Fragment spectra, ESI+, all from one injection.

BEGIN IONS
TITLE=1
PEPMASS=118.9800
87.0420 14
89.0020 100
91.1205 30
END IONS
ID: Reads as inorganic or metal-containing ion. A better scan would help confirm this. RT 10.6 min.

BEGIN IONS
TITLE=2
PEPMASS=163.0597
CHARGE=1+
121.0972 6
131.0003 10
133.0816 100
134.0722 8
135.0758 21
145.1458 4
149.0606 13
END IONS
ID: Ion formula probably C6H11O5+. A better scan would help confirm this. Much of the strong signal is not assigned to this ion. RT 10.5 min.

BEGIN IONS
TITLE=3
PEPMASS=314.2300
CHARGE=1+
135.1186 11
153.1161 17
255.1948 100 C15H27O3+ (loss of C2H5NO)
END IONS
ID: Ion formula probably C17H32NO4+. A better scan would help confirm this. RT 10.8 min.

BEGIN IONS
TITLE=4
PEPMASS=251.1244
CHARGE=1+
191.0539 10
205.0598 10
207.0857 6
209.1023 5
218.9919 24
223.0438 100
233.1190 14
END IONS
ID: Ion formula probably C12H20NaO4+. This ion alone may not settle the call. Much of the strong signal is not assigned to this ion. RT 9.2 min.

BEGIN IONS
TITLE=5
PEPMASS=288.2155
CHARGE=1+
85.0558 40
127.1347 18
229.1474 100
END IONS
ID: Ion formula probably C15H30NO4+. A better scan would help confirm this. Much of the strong signal is not assigned to this ion. RT 10.5 min.

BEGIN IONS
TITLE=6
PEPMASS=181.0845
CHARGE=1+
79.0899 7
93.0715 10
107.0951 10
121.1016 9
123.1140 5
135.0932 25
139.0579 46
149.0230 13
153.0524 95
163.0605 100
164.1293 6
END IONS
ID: Ion formula probably C10H13O3+. A better scan would help confirm this. Much of the strong signal is not assigned to this ion. RT 11.2 min.

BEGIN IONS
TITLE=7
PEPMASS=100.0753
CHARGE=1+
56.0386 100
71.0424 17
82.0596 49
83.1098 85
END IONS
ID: Ion formula probably C5H10NO+. Much of the strong signal is not assigned to this ion. RT 8.6 min.

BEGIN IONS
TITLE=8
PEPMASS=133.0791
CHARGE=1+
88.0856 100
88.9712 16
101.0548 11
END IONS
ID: Ion formula probably C5H13N2S+. A better scan would help confirm this. Much of the strong signal is not assigned to this ion. RT 9.6 min.

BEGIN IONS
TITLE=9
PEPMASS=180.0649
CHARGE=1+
105.0698 100 C8H9+ (loss of CHNO3)
134.0848 4
152.0972 10
162.0818 28
END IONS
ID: The ion is C9H10NO3+. A better scan would help confirm this. RT 9.5 min.

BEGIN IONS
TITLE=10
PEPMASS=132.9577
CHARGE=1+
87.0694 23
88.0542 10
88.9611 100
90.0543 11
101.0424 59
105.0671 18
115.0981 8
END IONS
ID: Reads as inorganic or metal-containing ion. A better scan would help confirm this. RT 8.6 min.

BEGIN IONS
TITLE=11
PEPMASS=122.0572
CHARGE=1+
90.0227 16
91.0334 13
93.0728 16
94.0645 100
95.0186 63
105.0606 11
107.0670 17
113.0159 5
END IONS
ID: Ion formula probably C5H9NNaO+. This ion alone may not settle the call. Much of the strong signal is not assigned to this ion. RT 8.6 min.

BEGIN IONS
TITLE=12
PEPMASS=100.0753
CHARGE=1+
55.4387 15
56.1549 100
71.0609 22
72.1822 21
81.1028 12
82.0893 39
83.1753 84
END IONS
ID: Ion formula probably C5H10NO+. Much of the strong signal is not assigned to this ion. RT 8.6 min.

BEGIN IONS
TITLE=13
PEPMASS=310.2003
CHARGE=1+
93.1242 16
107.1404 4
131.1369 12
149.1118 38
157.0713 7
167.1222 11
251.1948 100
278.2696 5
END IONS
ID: The ion is C15H29NNaO4+. This ion alone may not settle the call. Much of the strong signal is not assigned to this ion. RT 10.4 min.

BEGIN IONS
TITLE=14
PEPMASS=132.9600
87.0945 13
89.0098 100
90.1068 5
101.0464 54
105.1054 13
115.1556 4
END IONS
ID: Reads as inorganic or metal-containing ion. A better scan would help confirm this. RT 9.5 min.

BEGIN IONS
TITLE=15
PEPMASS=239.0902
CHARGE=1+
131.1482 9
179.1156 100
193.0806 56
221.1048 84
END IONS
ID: The ion is C12H15O5+. A better scan would help confirm this. Much of the strong signal is not assigned to this ion. RT 10.5 min.

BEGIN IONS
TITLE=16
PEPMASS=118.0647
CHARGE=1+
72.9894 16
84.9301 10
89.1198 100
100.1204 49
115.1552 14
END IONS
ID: Ion formula probably C8H8N+. A better scan would help confirm this. Much of the strong signal is not assigned to this ion. RT 8.9 min.

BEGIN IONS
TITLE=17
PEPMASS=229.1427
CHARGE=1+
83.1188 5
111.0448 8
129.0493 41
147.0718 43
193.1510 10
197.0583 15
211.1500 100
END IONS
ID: Ion formula probably C12H21O4+. A better scan would help confirm this. Much of the strong signal is not assigned to this ion. RT 9.3 min.

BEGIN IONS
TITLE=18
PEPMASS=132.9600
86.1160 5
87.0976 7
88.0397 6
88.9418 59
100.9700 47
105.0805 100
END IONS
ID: Reads as inorganic or metal-containing ion. A better scan would help confirm this. RT 11.0 min.

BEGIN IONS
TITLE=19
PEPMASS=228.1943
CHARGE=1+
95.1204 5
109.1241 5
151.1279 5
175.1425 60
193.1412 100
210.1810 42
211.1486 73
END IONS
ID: Ion formula probably C13H26NO2+. A better scan would help confirm this. Much of the strong signal is not assigned to this ion. RT 11.1 min.

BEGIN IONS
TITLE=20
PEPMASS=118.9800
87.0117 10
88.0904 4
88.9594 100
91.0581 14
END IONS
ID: Reads as inorganic or metal-containing ion. A better scan would help confirm this. RT 9.7 min.

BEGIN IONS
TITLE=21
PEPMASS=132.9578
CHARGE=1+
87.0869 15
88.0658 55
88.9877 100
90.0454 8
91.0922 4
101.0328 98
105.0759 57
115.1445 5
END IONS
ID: Reads as inorganic or metal-containing ion. A better scan would help confirm this. RT 10.1 min.

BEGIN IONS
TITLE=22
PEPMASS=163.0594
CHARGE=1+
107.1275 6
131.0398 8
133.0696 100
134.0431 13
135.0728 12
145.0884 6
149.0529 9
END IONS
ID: Ion formula probably C6H11O5+. A better scan would help confirm this. Much of the strong signal is not assigned to this ion. RT 10.9 min.

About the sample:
Sample origin: Homo sapiens
Acquired on: LTQ Orbitrap Velos (Thermo Scientific)
Study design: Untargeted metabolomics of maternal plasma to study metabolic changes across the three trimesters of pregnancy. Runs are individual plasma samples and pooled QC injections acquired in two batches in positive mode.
Material: maternal plasma
Data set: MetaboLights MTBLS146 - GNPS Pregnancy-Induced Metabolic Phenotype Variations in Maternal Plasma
